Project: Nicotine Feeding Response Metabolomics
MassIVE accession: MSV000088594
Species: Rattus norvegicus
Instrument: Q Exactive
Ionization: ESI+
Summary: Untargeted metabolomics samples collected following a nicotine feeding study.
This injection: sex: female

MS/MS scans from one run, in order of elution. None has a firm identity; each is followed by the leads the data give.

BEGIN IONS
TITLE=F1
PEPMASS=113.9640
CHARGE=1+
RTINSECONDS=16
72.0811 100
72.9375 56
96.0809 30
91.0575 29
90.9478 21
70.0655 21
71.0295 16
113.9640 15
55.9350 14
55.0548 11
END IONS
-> Probably not a sample metabolite as such: iron adduct ion, FeC2H4NO+. A better scan would help confirm this. (p = 0.95)

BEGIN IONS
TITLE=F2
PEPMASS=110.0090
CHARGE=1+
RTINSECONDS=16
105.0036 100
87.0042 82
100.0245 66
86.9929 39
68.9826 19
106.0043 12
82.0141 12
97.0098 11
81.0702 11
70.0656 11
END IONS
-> Probably not a sample metabolite as such: magnesium adduct ion, MgC3H4NO2+. (p = 0.78)

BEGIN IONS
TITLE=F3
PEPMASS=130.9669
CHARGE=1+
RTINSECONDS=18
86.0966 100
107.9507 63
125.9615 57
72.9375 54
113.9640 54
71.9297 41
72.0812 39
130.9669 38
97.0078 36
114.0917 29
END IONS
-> Probably not a sample metabolite as such: iron adduct ion, FeC2H5NO2+. (p = 0.97)

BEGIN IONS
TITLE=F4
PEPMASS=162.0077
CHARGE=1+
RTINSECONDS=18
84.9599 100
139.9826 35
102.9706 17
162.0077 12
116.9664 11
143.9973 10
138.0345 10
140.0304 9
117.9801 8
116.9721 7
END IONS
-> Reads as inorganic or metal-containing ion. (p = 0.80)

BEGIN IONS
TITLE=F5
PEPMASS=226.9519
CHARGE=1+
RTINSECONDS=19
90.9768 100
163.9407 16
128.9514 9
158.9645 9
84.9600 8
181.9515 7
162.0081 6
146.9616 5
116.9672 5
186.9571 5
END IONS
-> Reads as inorganic or metal-containing ion. (p = 0.80)

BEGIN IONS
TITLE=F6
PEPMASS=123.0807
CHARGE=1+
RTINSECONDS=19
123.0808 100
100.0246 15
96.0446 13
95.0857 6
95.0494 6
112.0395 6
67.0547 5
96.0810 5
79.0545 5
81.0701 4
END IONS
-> Ion C8H11O+, likely [M+H]+ of C8H10O; structure open.

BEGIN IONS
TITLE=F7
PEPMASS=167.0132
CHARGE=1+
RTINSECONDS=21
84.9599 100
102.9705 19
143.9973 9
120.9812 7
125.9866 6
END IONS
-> Reads as inorganic or metal-containing ion. (p = 0.80)

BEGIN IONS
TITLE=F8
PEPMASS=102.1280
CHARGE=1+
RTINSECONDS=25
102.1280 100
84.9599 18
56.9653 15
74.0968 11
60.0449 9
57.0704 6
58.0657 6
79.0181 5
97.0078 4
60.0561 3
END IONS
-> Ion C6H16N+, likely [M+H]+ of C6H15N; structure open.

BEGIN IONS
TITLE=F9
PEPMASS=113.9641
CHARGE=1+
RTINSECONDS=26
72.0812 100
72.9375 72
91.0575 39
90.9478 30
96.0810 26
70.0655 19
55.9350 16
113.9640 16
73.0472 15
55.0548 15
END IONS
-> Probably not a sample metabolite as such: iron adduct ion, FeC2H4NO+. A better scan would help confirm this. (p = 0.95)

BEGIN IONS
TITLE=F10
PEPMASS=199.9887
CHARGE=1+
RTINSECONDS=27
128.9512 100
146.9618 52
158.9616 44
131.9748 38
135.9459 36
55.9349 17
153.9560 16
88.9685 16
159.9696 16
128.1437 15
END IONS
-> Reads as inorganic or metal-containing ion. (p = 0.80)

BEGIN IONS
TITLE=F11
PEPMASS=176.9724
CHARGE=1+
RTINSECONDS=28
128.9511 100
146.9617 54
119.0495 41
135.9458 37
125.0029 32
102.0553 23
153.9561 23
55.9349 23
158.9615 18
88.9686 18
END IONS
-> Reads as inorganic or metal-containing ion. (p = 0.80)

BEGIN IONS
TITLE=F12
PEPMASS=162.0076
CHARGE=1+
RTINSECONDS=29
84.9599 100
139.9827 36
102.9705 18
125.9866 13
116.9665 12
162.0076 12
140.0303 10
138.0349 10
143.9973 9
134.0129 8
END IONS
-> Reads as inorganic or metal-containing ion. (p = 0.80)

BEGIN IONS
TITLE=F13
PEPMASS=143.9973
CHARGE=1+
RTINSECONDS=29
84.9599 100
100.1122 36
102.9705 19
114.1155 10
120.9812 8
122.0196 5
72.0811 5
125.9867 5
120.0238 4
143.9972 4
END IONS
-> Reads as inorganic or metal-containing ion. A better scan would help confirm this. (p = 0.78)

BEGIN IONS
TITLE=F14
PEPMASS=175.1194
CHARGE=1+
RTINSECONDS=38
159.0767 100
70.0655 86 C4H8N+
113.0712 56 C5H9N2O+ loss of CH6N2O
175.1194 40 C6H15N4O2+ precursor
116.0709 37 C5H10NO2+ loss of CH5N3
60.0561 31
115.0870 19 C5H11N2O+ loss of CH4N2O
130.0980 12 C5H12N3O+ loss of CH3NO
158.0927 10 C6H12N3O2+ loss of NH3
114.0553 10 C5H8NO2+ loss of CH7N3
END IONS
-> Likely Arginine, NC(N)=NCCCC(N)C(=O)O (C6H14N4O2, [M+H]+). Likely class: Carboxylic acids and derivatives. (p = 0.88).
Possible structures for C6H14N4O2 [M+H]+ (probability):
Arginine, NC(N)=NCCCC(N)C(=O)O: 88%
something else: 12%

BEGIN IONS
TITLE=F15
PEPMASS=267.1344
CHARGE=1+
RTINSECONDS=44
267.1343 100 C13H19N2O4+ precursor
84.0810 30 C5H10N+
61.0401 28
130.0868 18 C6H12NO2+
96.0445 14 C5H6NO+
126.0918 10 C7H12NO+
80.9481 8
180.9045 6
209.9968 5
85.0650 5 C5H9O+
END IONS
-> Ion formula C13H19N2O4+; adduct and structure open. A better scan would help confirm this. (p = 0.93).
Possible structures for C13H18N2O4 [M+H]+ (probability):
CC(=O)NC(CCCCn1ccc(=O)cc1)C(=O)O (in silico): 10%
CC(=O)NC(CCCC[n+]1cccc(O)c1)C(=O)[O-] (in silico): 3%
something else: 87%
